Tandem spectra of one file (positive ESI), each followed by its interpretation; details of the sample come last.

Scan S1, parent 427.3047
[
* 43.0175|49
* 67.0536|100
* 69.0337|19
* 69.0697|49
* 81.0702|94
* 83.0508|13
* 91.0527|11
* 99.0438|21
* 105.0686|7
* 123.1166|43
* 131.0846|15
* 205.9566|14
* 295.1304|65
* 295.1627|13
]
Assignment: Tentative composition C24H43O6+. Eluted at 678 s.
Fragment ions: 131.0846 C10H11+; 123.1166 C9H15+; 99.0438 C5H7O2+; 81.0702 C6H9+; 69.0697 C5H9+; 69.0337 C4H5O+; 67.0536 C5H7+; 43.0175 C2H3O+

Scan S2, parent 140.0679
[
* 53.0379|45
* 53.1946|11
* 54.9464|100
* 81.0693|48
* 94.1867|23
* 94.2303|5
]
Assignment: Tentative composition C5H11NNaO2+. A better scan would help confirm this. Much of the strong signal is not assigned to this ion. Eluted at 651 s.

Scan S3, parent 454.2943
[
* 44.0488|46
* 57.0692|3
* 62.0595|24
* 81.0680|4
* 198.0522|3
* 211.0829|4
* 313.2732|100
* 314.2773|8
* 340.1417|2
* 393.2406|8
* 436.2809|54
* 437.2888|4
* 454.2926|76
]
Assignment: Tentatively the lipid LPE 16:0 (C21H44NO7P, [M+H]+). Eluted at 639 s.
Fragment ions: 454.2926 precursor; 436.2809 C21H43NO6P+ (H2O lost); 313.2732 C19H37O3+ (C2H8NO4P lost); 62.0595 C2H8NO+; 44.0488 C2H6N+

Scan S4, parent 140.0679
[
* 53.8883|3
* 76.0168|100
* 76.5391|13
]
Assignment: Tentative composition C5H11NNaO2+. A better scan would help confirm this. Eluted at 731 s.

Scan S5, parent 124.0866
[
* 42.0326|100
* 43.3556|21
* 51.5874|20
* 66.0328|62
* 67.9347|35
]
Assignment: The ion is C6H10N3+. A better scan would help confirm this. Eluted at 769 s.

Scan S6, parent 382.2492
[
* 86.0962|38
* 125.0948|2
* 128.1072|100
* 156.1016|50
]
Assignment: By mass alone: 156.1016 C8H14NO2+, 128.1072 C7H14NO+, 86.0962 C5H12N+. Ranked ion formulas (unconfirmed): C23H32N3O2+ (81% of fragment height). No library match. Eluted at 633 s.

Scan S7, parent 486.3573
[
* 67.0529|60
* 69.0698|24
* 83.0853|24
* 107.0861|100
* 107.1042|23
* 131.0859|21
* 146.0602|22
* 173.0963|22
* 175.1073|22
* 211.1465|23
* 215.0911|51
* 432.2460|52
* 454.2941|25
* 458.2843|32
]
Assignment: Tentative composition C30H48NO4+. Eluted at 686 s.

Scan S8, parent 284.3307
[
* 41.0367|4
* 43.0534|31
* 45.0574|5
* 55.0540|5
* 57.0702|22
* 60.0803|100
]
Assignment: Tentatively cetrimonium, CCCCCCCCCCCCCCCC[N+](C)(C)C or a related isomer (C19H42N, [M]+). Likely class: Organonitrogen compounds. Eluted at 648 s.
Fragment ions: 60.0803 C3H10N+; 57.0702 C4H9+; 55.0540 C4H7+; 43.0534 C3H7+
Possible structures for C19H42N [M]+ (probability): 59% cetrimonium, CCCCCCCCCCCCCCCC[N+](C)(C)C; 41% other

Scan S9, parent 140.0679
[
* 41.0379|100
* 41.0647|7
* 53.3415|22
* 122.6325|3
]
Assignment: Tentative composition C5H11NNaO2+. A better scan would help confirm this. Eluted at 695 s.
Fragment ions: 41.0379 C3H5+ (C2H6NNaO2 lost)

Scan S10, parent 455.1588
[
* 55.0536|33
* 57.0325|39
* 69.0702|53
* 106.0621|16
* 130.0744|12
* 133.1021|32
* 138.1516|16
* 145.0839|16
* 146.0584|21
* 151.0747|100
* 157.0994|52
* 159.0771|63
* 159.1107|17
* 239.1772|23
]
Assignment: By mass alone: 69.0702 C5H9+, 55.0536 C4H7+. No confident formula. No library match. Eluted at 711 s.

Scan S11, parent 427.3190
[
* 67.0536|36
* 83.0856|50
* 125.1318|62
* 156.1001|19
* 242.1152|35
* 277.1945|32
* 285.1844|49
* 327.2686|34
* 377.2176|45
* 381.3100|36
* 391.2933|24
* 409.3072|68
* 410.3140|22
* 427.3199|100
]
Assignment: The ion is C28H43O3+. A better scan would help confirm this. Eluted at 752 s.

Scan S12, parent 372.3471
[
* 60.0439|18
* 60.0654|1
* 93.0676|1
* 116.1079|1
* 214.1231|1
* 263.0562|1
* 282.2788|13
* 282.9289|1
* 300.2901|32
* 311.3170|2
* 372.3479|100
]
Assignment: Tentative composition C22H46NO3+. Eluted at 641 s.
Fragment ions: 372.3479 precursor; 300.2901 C18H38NO2+ (C4H8O lost); 282.2788 C18H36NO+ (C4H10O2 lost); 60.0439 C2H6NO+

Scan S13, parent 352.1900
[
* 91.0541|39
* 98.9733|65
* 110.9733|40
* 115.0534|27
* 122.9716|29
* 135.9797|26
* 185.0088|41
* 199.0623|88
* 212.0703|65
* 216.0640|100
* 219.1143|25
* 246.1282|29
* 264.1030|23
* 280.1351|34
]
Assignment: Tentative composition C22H26NO3+. Eluted at 756 s.

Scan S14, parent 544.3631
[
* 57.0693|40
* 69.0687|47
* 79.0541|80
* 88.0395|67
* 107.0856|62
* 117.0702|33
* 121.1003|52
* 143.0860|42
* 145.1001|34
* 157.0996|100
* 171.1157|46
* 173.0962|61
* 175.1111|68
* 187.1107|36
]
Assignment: Tentative composition C32H50NO6+. Eluted at 682 s.
Fragment ions: 187.1107 C13H15O+; 175.1111 C12H15O+; 173.0962 C12H13O+; 171.1157 C13H15+; 145.1001 C11H13+; 143.0860 C11H11+; 121.1003 C9H13+; 117.0702 C9H9+; 107.0856 C8H11+; 88.0395 C3H6NO2+; 79.0541 C6H7+; 57.0693 C4H9+

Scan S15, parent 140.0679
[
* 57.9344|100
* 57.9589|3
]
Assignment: Tentative composition C5H11NNaO2+. A better scan would help confirm this. Much of the strong signal is not assigned to this ion. Eluted at 665 s.

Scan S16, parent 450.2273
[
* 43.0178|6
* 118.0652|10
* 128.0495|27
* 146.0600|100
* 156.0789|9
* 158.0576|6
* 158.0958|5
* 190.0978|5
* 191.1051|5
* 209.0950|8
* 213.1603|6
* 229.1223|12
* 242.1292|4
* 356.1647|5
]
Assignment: C27H32NO5+; most likely C27H31NO5 as [M+H]+. No structure assigned. A better scan would help confirm this. Eluted at 707 s.
Fragment ions: 356.1647 C24H22NO2+ (C3H10O3 lost); 229.1223 C15H17O2+; 209.0950 C15H13O+; 158.0958 C11H12N+; 146.0600 C9H8NO+; 128.0495 C9H6N+; 118.0652 C8H8N+; 43.0178 C2H3O+

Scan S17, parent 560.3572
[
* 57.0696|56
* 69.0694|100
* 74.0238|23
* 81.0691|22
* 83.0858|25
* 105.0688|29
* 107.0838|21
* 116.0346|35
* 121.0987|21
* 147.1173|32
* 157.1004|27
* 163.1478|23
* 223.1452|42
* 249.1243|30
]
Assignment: Tentative composition C32H50NO7+. Eluted at 724 s.
Fragment ions: 163.1478 C12H19+; 157.1004 C12H13+; 147.1173 C11H15+; 105.0688 C8H9+; 83.0858 C6H11+; 81.0691 C6H9+; 69.0694 C5H9+; 57.0696 C4H9+

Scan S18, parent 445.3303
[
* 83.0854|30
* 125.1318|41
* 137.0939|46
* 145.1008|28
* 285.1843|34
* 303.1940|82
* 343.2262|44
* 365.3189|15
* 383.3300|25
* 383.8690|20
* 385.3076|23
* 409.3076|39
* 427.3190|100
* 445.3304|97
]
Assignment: C28H45O4+; most likely C28H44O4 as [M+H]+. No structure assigned. Eluted at 769 s.
Fragment ions: 445.3304 precursor; 427.3190 C28H43O3+ (H2O lost); 409.3076 C28H41O2+ (2 H2O lost); 385.3076 C26H41O2+ (C2H4O2 lost); 383.3300 C27H43O+ (CH2O3 lost); 365.3189 C27H41+ (CH4O4 lost); 343.2262 C22H31O3+ (C6H14O lost); 303.1940 C19H27O3+ (C9H18O lost); 285.1843 C19H25O2+ (C9H20O2 lost); 145.1008 C11H13+; 125.1318 C9H17+; 83.0854 C6H11+
Possible structures for C28H44O4 [M+H]+ (probability): 42% 3beta,5alpha,9alpha-trihydroxyergosta-7,22-dien-6-one, CC(C)C(C)C=CC(C)C1CCC2C3=CC(=O)C4(O)CC(O)CCC4(C)C3(O)CCC21C; 15% CC(C)C(C)C=CC(C)C1CCC2(O)C3=CC(=O)C4(O)CC(O)CCC4(C)C3CCC12C; 3% CC(C)C(C)C=CC(C)C1CCC2C1(C)CCC1C23OOC2(CC(O)CCC12C)C1OC13; 3% CC(C)C(C)C=CC(C)C1CCC2(O)C3=CC(=O)C4CC(O)C(O)CC4(C)C3CCC12C (in silico); 37% other

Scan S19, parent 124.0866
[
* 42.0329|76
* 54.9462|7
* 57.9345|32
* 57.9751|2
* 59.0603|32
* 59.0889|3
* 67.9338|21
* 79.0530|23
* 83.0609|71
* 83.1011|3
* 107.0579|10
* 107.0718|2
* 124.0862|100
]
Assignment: The ion is C6H10N3+. Likely class: Organonitrogen compounds. A better scan would help confirm this. Eluted at 768 s.
Fragment ions: 124.0862 precursor; 83.0609 C4H7N2+ (C2H3N lost); 59.0603 C2H7N2+ (C4H3N lost); 42.0329 C2H4N+ (C4H6N2 lost)

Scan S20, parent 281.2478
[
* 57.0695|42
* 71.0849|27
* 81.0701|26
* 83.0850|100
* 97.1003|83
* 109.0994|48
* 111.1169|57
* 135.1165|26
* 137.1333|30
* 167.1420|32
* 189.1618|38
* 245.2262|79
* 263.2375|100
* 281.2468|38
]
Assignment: The ion is C18H33O2+. Eluted at 773 s.
Fragment ions: 281.2468 precursor; 245.2262 C18H29+ (2 H2O lost); 167.1420 C11H19O+ (C7H14O lost); 135.1165 C10H15+ (C8H18O2 lost); 111.1169 C8H15+ (C10H18O2 lost); 97.1003 C7H13+ (C11H20O2 lost); 83.0850 C6H11+ (C12H22O2 lost); 81.0701 C6H9+; 71.0849 C5H11+; 57.0695 C4H9+

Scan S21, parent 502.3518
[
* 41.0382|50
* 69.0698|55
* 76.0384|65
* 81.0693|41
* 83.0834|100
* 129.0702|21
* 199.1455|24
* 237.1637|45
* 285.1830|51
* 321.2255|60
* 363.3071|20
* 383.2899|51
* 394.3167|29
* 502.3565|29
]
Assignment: Tentative composition C30H48NO5+. Eluted at 724 s.

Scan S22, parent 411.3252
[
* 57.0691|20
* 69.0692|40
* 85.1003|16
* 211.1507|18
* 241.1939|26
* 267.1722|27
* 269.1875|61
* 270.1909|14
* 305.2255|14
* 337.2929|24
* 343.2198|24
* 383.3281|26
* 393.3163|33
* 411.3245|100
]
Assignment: Tentative composition C28H43O2+. Eluted at 768 s.

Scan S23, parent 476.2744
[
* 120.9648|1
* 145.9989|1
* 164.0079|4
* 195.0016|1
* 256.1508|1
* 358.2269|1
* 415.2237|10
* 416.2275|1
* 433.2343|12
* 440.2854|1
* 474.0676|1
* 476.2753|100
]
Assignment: The ion is C21H44NNaO7P+. A better scan would help confirm this. Eluted at 636 s.

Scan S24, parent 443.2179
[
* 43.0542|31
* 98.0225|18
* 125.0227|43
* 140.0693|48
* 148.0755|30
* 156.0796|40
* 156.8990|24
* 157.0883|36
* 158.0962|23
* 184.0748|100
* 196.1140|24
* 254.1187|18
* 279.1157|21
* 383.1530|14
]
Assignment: By mass alone: 158.0962 C11H12N+, 125.0227 C6H5O3+, 43.0542 C3H7+. No confident formula. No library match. Eluted at 749 s.

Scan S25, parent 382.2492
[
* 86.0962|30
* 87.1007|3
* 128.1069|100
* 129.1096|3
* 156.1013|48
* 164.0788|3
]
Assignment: By mass alone: 156.1013 C8H14NO2+, 128.1069 C7H14NO+, 86.0962 C5H12N+. Ranked ion formulas (unconfirmed): C23H32N3O2+ (72% of fragment height). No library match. Eluted at 655 s.

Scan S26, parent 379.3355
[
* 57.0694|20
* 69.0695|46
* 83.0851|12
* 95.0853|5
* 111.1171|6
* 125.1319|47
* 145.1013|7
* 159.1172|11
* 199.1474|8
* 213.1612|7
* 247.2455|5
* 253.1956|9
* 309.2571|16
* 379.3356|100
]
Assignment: [M+H-H2O]+ of C28H44O; best candidate, uncertain: Ergosterol, CC(C)C(C)C=CC(C)C1CCC2C3=CC=C4CC(O)CCC4(C)C3CCC21C. Likely class: Steroids and steroid derivatives. Eluted at 728 s.
Fragment ions: 379.3356 precursor; 309.2571 C23H33+ (C5H10 lost); 199.1474 C15H19+ (C13H24 lost); 159.1172 C12H15+; 145.1013 C11H13+; 125.1319 C9H17+; 111.1171 C8H15+; 95.0853 C7H11+; 83.0851 C6H11+; 69.0695 C5H9+; 57.0694 C4H9+
Possible structures for C28H44O [M+H-H2O]+ (probability): 55% Ergosterol, CC(C)C(C)C=CC(C)C1CCC2C3=CC=C4CC(O)CCC4(C)C3CCC21C; 45% other

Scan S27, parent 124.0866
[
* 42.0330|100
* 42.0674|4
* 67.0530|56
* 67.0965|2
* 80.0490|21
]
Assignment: C6H10N3+; most likely C6H9N3 as [M+H]+. No structure assigned. Eluted at 709 s.
Fragment ions: 80.0490 C5H6N+ (CH4N2 lost); 42.0330 C2H4N+ (C4H6N2 lost)
Possible structures for C6H9N3 [M+H]+ (probability): 6% 4,5,6,7-tetrahydro-2H-benzotriazole, C1CCc2n[nH]nc2C1; 4% 3,5,6,7-tetrahydrotriazolo[1,5-a]pyridine, C1=C2CN=NN2CCC1; 90% other

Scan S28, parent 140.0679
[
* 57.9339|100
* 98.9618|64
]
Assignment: Tentative composition C5H11NNaO2+. A better scan would help confirm this. Much of the strong signal is not assigned to this ion. Eluted at 701 s.

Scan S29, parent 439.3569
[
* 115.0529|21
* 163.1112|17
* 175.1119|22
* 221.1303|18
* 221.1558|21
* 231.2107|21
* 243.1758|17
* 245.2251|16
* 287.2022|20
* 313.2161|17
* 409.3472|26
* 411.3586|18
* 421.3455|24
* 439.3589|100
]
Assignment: Mass differences fit H2O to 421.3455. By mass alone: 163.1112 C11H15O+. No confident formula. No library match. Eluted at 764 s.

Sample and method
Species: Aspergillus section Flavi
Mass spectrometer: Agilent Quadrupole Time-of-Flight LC/MS
Run details: extract: isopropanol:ethyl acetate (1:3) with 1% formic acid; time: 7 days; medium: Czapek yeast agar (CYA); material: agar culture plugs
Dataset: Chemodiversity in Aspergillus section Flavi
